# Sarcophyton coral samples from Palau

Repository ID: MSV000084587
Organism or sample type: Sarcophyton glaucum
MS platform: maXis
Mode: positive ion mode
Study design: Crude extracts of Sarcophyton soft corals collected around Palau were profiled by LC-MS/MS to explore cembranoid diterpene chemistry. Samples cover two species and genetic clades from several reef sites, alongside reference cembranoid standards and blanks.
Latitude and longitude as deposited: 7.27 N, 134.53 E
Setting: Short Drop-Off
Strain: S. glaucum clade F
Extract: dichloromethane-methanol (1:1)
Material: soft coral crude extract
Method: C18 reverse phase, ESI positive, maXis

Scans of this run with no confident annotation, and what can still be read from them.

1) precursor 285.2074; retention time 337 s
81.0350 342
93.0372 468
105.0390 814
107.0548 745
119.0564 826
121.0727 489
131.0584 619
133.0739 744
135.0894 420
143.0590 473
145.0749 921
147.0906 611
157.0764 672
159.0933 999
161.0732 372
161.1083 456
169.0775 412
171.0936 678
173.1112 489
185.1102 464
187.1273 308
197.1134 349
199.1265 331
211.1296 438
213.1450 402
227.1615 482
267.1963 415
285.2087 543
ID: Precursor loses H2O to 267.1963. Small ions: 157.0764 C10H9N2+. No confident formula. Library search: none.

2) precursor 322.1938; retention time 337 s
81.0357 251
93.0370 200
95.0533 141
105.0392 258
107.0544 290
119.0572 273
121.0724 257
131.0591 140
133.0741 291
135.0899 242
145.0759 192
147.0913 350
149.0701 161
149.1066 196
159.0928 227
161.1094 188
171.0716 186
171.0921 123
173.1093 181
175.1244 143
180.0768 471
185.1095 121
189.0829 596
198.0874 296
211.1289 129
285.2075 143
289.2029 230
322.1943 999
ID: Small ions: 171.0921 C11H11N2+, 147.0913 C9H11N2+, 145.0759 C9H9N2+. No confident formula. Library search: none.

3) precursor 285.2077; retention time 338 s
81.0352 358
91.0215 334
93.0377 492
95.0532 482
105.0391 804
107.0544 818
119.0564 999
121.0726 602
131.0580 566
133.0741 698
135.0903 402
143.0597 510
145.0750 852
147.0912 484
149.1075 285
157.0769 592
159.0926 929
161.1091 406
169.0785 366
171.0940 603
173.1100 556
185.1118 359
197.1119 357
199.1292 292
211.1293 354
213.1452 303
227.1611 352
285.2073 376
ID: Small ions: 149.1075 C9H13N2+, 147.0912 C9H11N2+. No confident formula. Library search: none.

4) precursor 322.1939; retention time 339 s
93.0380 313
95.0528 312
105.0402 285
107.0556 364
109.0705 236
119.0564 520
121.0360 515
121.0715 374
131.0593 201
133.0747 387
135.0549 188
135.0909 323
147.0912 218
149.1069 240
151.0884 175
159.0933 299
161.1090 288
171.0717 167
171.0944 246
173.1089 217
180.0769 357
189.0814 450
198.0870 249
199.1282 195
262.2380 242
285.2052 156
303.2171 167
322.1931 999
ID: Small ions: 149.1069 C9H13N2+, 147.0912 C9H11N2+. No confident formula. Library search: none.

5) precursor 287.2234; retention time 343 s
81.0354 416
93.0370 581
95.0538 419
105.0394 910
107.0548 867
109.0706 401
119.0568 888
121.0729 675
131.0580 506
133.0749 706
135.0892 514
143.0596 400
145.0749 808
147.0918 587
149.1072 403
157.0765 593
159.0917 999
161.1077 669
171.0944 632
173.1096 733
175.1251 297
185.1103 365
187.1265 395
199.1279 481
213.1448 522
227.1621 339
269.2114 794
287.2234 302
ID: Precursor loses H2O to 269.2114. Small ions: 161.1077 C10H13N2+, 159.0917 C10H11N2+, 157.0765 C10H9N2+, 149.1072 C9H13N2+, 147.0918 C9H11N2+. Possible markers: 159.0917 (tryptophan immonium). No confident formula. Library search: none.

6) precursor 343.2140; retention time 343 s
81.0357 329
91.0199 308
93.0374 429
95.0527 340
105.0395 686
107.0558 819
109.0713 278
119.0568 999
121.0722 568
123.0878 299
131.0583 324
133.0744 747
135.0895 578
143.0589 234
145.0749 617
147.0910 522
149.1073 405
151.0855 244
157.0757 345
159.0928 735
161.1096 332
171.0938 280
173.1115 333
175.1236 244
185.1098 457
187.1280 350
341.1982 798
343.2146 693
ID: Small ions: 157.0757 C10H9N2+, 149.1073 C9H13N2+. No confident formula. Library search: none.

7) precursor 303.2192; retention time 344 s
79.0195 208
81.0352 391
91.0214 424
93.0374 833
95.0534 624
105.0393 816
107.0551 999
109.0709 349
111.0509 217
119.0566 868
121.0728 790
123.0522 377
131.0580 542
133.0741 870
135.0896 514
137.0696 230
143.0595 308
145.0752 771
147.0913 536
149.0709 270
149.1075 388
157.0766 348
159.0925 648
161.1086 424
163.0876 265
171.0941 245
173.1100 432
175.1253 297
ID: Small ions: 157.0766 C10H9N2+, 149.1075 C9H13N2+, 147.0913 C9H11N2+. No confident formula. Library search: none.

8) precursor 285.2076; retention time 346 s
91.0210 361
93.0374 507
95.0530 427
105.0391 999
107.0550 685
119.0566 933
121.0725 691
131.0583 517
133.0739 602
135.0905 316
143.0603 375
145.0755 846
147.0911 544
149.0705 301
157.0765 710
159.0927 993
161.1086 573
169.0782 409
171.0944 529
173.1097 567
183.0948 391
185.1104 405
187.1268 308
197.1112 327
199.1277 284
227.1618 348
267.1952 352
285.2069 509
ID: Small ions: 157.0765 C10H9N2+, 147.0911 C9H11N2+, 145.0755 C9H9N2+, 143.0603 C9H7N2+. No confident formula. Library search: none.

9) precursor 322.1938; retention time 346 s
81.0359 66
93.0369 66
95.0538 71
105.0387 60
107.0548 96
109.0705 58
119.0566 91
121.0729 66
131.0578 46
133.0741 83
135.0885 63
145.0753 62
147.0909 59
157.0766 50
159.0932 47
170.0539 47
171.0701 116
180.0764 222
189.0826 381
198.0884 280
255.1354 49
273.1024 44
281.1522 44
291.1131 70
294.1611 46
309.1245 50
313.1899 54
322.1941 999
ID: Precursor loses C2H4 to 294.1611. No confident formula. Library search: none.

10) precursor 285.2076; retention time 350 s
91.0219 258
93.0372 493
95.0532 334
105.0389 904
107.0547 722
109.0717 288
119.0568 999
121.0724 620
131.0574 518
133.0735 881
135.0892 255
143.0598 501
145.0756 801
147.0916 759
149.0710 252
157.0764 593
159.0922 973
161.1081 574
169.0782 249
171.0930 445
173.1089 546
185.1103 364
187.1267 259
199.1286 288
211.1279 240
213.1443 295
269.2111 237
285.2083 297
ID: Small ions: 159.0922 C10H11N2+, 157.0764 C10H9N2+, 147.0916 C9H11N2+, 145.0756 C9H9N2+. Possible markers: 159.0922 (tryptophan immonium). No confident formula. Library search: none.

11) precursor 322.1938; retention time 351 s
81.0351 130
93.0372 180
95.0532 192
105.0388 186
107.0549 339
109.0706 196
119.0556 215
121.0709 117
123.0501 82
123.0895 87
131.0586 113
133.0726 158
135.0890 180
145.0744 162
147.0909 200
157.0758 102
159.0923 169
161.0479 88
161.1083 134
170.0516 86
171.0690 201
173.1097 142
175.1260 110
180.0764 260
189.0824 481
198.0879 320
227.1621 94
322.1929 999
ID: No confident formula. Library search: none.

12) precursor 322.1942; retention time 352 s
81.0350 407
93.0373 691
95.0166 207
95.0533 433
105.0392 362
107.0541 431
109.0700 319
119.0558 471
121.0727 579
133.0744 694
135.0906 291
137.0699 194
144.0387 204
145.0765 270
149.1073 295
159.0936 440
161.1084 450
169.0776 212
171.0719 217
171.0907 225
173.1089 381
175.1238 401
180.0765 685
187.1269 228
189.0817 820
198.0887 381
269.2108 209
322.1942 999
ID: Small ions: 149.1073 C9H13N2+, 145.0765 C9H9N2+. No confident formula. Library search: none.

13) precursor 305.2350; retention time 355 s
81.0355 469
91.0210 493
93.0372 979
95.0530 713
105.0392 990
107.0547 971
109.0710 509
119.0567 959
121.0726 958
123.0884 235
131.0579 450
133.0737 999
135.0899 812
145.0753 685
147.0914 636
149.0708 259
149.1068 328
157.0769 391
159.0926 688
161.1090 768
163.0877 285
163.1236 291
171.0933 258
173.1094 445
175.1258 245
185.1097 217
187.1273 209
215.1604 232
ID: Small ions: 163.1236 C10H15N2+, 149.1068 C9H13N2+, 147.0914 C9H11N2+. No confident formula. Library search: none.

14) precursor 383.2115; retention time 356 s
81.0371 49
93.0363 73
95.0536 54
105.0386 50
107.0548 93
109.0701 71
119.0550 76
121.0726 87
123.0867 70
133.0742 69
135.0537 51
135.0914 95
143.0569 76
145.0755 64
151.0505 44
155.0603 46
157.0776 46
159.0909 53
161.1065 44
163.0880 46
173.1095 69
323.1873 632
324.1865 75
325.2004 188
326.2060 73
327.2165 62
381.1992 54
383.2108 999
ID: Small ions: 145.0755 C9H9N2+, 135.0914 C8H11N2+. No confident formula. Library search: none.

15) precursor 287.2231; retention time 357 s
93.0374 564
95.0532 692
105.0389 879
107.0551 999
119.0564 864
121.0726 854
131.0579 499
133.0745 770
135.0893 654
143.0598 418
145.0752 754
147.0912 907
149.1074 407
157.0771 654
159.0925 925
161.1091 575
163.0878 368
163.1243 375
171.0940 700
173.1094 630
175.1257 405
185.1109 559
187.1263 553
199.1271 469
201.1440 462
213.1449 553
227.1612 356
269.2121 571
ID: Precursor loses H2O to 269.2121. Small ions: 149.1074 C9H13N2+, 147.0912 C9H11N2+, 143.0598 C9H7N2+. No confident formula. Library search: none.
